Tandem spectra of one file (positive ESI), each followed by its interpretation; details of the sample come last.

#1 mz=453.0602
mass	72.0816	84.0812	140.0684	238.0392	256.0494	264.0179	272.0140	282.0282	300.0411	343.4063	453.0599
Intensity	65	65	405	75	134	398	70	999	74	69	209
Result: Fragments with one fitting formula: 84.0812 C5H10N+, 72.0816 C4H10N+. RT = 1.5 min

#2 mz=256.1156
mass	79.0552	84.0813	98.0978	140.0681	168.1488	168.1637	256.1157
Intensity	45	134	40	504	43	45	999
ion	C6H7+ (C4H12NNaO5 lost)	C5H10N+ (C5H9NaO5 lost)	-	C5H11NNaO2+ (C5H8O3 lost)	-	-	C10H19NNaO5+ precursor
Result: Tentative composition C10H19NNaO5+. Estimated probability 0.50. RT = 1.5 min

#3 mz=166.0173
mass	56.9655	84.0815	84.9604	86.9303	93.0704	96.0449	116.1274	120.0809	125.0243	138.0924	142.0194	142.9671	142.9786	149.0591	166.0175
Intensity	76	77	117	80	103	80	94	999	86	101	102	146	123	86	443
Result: Unassigned. RT = 1.6 min

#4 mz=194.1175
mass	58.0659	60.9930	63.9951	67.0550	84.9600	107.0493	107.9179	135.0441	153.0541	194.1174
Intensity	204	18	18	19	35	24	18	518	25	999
ion	C3H8N+ (C8H8O2 lost)	-	-	-	-	C7H7O+ (C4H9NO lost)	-	C8H7O2+ (C3H9N lost)	-	C11H16NO2+ precursor
Result: Tentatively (4-carboxyphenyl)methyl-trimethylazanium, C[N+](C)(C)Cc1ccc(C(=O)O)cc1 (C11H16NO2, [M]+). Estimated probability 0.57. RT = 1.6 min.
Candidates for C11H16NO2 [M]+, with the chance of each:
- 57% (4-carboxyphenyl)methyl-trimethylazanium, C[N+](C)(C)Cc1ccc(C(=O)O)cc1
- 6% (3-carboxyphenyl)methyl-trimethylazanium, C[N+](C)(C)Cc1cccc(C(=O)O)c1
- 37% none of these

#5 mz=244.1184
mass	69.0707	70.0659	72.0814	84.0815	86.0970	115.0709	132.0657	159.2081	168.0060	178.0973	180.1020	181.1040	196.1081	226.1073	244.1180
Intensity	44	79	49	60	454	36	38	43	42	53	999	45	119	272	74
ion	C5H9+ (C6H9NO5 lost)	C4H8N+ (C7H10O5 lost)	C4H10N+ (C7H8O5 lost)	C5H10N+ (C6H8O5 lost)	C5H12N+ (C6H6O5 lost)	-	-	-	-	-	C10H14NO2+ (CH2O2 + H2O lost)	-	-	C11H16NO4+ (H2O lost)	C11H18NO5+ precursor
Result: C11H18NO5+; most likely C11H17NO5 as [M+H]+. No structure assigned. Estimated probability 0.77. RT = 1.6 min

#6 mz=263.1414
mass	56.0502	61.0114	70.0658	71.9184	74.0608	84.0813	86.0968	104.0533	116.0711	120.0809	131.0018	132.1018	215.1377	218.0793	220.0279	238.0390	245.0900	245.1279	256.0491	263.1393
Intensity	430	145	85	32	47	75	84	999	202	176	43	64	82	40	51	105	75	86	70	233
ion	C3H6N+	C2H5S+	C4H8N+ (C7H15NO3S lost)	-	C3H8NO+ (C8H15NO2S lost)	C5H10N+ (C6H13NO3S lost)	C5H12N+ (C6H11NO3S lost)	C4H10NS+ (C7H13NO3 lost)	C5H10NO2+ (C6H13NOS lost)	C8H10N+ (C3H13NO3S lost)	-	C6H14NO2+ (C5H9NOS lost)	-	-	-	-	-	-	-	-
Result: C11H23N2O3S+; most likely C11H22N2O3S as [M+H]+. No structure assigned. Estimated probability 0.95. RT = 1.7 min.
Candidates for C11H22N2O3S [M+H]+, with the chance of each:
- 30% methionylisoleucine, CCC(C)C(NC(=O)C(N)CCSC)C(=O)O
- 17% Met-Leu, CSCCC(N)C(=O)NC(CC(C)C)C(=O)O
- 53% none of these

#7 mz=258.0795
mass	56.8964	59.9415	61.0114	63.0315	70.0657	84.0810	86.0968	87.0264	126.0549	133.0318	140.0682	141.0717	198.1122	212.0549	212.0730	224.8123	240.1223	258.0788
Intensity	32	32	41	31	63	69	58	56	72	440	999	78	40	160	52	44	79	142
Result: Fragments with one fitting formula: 86.0968 C5H12N+, 84.0810 C5H10N+, 70.0657 C4H8N+. RT = 1.7 min

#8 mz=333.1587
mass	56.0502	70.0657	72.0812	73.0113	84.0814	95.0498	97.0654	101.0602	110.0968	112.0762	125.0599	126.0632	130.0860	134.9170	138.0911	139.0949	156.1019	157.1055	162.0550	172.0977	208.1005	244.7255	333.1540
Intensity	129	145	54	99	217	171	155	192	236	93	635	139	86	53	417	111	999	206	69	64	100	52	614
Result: Fragments with one fitting formula: 172.0977 C8H14NO3+, 125.0599 C7H9O2+, 112.0762 C6H10NO+, 110.0968 C7H12N+, 101.0602 C5H9O2+, 97.0654 C6H9O+, 95.0498 C6H7O+, 84.0814 C5H10N+, 72.0812 C4H10N+, 70.0657 C4H8N+, 56.0502 C3H6N+. Candidate ion formulas, none certain: C21H21N2O2+ 0.34; C13H25N4O4S+ 0.09. RT = 1.7 min

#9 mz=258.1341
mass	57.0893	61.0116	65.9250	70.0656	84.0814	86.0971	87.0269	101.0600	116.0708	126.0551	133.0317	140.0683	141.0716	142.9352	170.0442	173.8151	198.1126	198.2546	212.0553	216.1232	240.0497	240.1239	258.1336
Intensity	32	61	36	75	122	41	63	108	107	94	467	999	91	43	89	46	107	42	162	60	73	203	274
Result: Neutral losses: H2O to 240.1239, C2H4O2 to 198.1126. Fragments with one fitting formula: 126.0551 C6H8NO2+, 116.0708 C5H10NO2+, 101.0600 C5H9O2+, 84.0814 C5H10N+, 70.0656 C4H8N+. RT = 1.7 min

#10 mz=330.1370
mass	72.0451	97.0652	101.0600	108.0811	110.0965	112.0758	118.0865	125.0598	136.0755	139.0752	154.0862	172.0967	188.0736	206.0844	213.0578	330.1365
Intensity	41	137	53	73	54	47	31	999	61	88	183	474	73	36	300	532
ion	C3H6NO+	C6H9O+	C5H9O2+	C7H10N+	C7H12N+	C6H10NO+	-	C7H9O2+	C8H10NO+ (C7H14O4S lost)	C8H11O2+ (C7H13NO3S lost)	C8H12NO2+ (C7H12O3S lost)	C8H14NO3+ (C7H10O2S lost)	C8H14NO2S+ (C7H10O3 lost)	-	C10H13O3S+ (C5H11NO2 lost)	C15H24NO5S+ precursor
Result: Tentative composition C15H24NO5S+. Estimated probability 0.76. RT = 1.8 min

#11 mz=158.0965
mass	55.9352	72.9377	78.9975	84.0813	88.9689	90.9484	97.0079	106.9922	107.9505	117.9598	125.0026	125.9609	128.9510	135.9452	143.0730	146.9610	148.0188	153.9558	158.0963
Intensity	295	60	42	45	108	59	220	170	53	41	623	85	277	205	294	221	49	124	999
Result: Ion formula C11H12N+; adduct and structure open. May be an in-source fragment. Much of the strong signal is not assigned to this ion. RT = 1.8 min

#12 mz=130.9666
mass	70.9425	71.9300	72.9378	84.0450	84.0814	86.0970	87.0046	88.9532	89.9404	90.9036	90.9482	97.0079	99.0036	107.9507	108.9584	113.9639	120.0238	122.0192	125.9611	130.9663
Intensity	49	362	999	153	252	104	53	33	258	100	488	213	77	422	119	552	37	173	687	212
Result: Reads as inorganic or metal-containing ion. Estimated probability 0.80. RT = 1.8 min

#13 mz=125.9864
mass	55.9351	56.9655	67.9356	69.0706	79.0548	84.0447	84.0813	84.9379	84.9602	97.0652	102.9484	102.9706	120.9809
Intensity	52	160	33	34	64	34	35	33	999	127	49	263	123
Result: Reads as calcium adduct ion (CaC3H4NO2+). Estimated probability 0.65. RT = 1.8 min

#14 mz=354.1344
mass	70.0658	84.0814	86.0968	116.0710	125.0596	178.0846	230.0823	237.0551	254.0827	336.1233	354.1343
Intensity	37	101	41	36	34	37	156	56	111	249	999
ion	C4H8N+	C5H10N+	C5H12N+	C5H10NO2+	C7H9O2+	-	C13H12NO3+ (C7H8O2 lost)	C15H9O3+ (C5H11NO2 lost)	C15H12NO3+ (C5H8O2 lost)	C20H18NO4+ (H2O lost)	C20H20NO5+ precursor
Result: Tentative composition C20H20NO5+. Estimated probability 0.69. RT = 1.8 min

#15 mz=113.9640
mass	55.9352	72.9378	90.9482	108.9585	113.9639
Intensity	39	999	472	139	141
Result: Reads as iron adduct ion (FeC2H4NO+). Estimated probability 0.97. RT = 1.9 min

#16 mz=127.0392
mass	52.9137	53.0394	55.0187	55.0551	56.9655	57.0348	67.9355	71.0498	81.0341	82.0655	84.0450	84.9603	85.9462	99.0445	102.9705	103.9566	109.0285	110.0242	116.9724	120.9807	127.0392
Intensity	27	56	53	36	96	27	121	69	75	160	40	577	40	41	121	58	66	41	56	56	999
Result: Tentative composition C6H7O3+. A better scan would help confirm this. RT = 1.9 min

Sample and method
Source: Rattus norvegicus
Acquired on: Q Exactive
Latitude and longitude as deposited: 42.06 N, 87.67 W
Method: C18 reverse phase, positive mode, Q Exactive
Extract: methanol-water methanol-water (1:1)
Material: feces
Treatment: prebiotic diet (GOS and polydextrose)
Strain: Sprague Dawley
Time: time point 1
Title: ONR Primary - Stool and Plasma
